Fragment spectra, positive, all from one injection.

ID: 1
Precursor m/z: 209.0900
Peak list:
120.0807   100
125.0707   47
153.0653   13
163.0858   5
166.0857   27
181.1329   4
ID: Fragments with one fitting formula: 120.0807 C8H10N+. Commonly read as 120.0807 (phenylalanine immonium), though other structures fit. Ranked ion formulas (unconfirmed): C8H14N2NaO3+ (63% of fragment height). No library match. Eluted at 13.1 min.

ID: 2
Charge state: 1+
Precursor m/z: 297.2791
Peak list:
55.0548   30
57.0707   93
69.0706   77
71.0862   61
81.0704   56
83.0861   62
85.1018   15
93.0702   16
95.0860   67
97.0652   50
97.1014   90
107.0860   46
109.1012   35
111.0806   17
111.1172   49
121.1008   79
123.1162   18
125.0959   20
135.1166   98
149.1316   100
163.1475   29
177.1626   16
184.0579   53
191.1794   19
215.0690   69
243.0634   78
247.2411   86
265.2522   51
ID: Tentatively the lipid FA 18:1 methyl ester (C19H36O2, [M+H]+). Eluted at 13.1 min.
Annotated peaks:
  55.0548 C4H7+
  57.0707 C4H9+
  69.0706 C5H9+
  71.0862 C5H11+
  81.0704 C6H9+
  83.0861 C6H11+
  85.1018 C6H13+
  93.0702 C7H9+
  95.0860 C7H11+
  97.0652 C6H9O+
  97.1014 C7H13+
  107.0860 C8H11+
  109.1012 C8H13+
  111.0806 C7H11O+
  111.1172 C8H15+
  121.1008 C9H13+
  123.1162 C9H15+
  125.0959 C8H13O+
  135.1166 C10H15+
  149.1316 C11H17+
  163.1475 C12H19+
  247.2411 C18H31+ loss of CH6O2
  265.2522 C18H33O+ loss of CH4O

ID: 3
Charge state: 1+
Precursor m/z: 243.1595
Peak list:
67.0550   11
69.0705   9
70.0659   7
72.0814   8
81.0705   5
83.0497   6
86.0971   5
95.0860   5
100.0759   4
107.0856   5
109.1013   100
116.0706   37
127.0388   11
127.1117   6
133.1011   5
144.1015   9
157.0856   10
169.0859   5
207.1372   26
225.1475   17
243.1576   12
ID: Ion C13H23O4+, likely [M+H]+ of C13H22O4; structure open. Eluted at 13.1 min.
Annotated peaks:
  67.0550 C5H7+
  69.0705 C5H9+
  81.0705 C6H9+
  83.0497 C5H7O+
  95.0860 C7H11+
  107.0856 C8H11+
  109.1013 C8H13+
  127.0388 C6H7O3+
  127.1117 C8H15O+
  133.1011 C10H13+
  157.0856 C8H13O3+ loss of C5H10O
  169.0859 C9H13O3+ loss of C4H10O
  207.1372 C13H19O2+ loss of 2 H2O
  225.1475 C13H21O3+ loss of H2O
  243.1576 C13H23O4+ (precursor)

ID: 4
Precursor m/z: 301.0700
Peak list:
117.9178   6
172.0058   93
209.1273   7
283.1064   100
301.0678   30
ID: Best ion formula, uncertain: C16H13O6+. This scan alone may not settle the call. Much of the strong signal is not assigned to this ion. Eluted at 13.1 min.

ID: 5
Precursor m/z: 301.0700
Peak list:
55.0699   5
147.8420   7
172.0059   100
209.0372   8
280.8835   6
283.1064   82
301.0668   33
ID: Best ion formula, uncertain: C16H13O6+. This scan alone may not settle the call. Much of the strong signal is not assigned to this ion. Eluted at 13.1 min.

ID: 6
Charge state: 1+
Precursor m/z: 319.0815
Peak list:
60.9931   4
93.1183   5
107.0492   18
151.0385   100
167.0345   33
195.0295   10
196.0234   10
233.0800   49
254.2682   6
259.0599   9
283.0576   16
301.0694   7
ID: Likely Octoketide 4b, Cc1cc(O)cc2c1C(=O)CC(O)(Cc1cc(=O)cc(O)o1)O2 (C16H14O7, [M+H]+). Eluted at 13.1 min.
Chance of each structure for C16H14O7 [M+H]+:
  Octoketide 4b, Cc1cc(O)cc2c1C(=O)CC(O)(Cc1cc(=O)cc(O)o1)O2, p=0.78
  Lecanoric Acid, Cc1cc(OC(=O)c2c(C)cc(O)cc2O)cc(O)c1C(=O)O, p=0.05
  not listed, p=0.17
Annotated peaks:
  107.0492 C7H7O+
  151.0385 C8H7O3+
  167.0345 C8H7O4+
  195.0295 C9H7O5+
  233.0800 C13H13O4+ loss of C3H2O3
  259.0599 C14H11O5+ loss of C2H4O2
  301.0694 C16H13O6+ loss of H2O

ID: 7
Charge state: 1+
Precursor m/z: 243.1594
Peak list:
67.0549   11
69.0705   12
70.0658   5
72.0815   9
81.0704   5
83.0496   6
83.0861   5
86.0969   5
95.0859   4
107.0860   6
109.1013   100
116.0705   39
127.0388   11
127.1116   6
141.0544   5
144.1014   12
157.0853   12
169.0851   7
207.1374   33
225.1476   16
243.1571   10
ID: Best ion formula, uncertain: C13H23O4+. Eluted at 13.1 min.
Annotated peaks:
  67.0549 C5H7+
  69.0705 C5H9+
  81.0704 C6H9+
  83.0496 C5H7O+
  83.0861 C6H11+
  95.0859 C7H11+
  107.0860 C8H11+
  109.1013 C8H13+
  127.0388 C6H7O3+
  127.1116 C8H15O+
  141.0544 C7H9O3+
  157.0853 C8H13O3+ loss of C5H10O
  169.0851 C9H13O3+ loss of C4H10O
  207.1374 C13H19O2+ loss of 2 H2O
  225.1476 C13H21O3+ loss of H2O
  243.1571 C13H23O4+ (precursor)

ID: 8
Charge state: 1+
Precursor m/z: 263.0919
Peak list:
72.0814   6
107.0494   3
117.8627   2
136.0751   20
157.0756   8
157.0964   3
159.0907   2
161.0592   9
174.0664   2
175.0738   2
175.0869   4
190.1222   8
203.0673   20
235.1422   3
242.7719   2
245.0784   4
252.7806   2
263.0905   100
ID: Best ion formula, uncertain: C14H15O5+. Eluted at 13.1 min.

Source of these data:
Source: Streptomyces coelicolor
Acquired on: Diones UltiMate 3000
Preparation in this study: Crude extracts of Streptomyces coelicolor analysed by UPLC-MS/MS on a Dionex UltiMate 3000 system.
Title: Streptomyces data August 2019
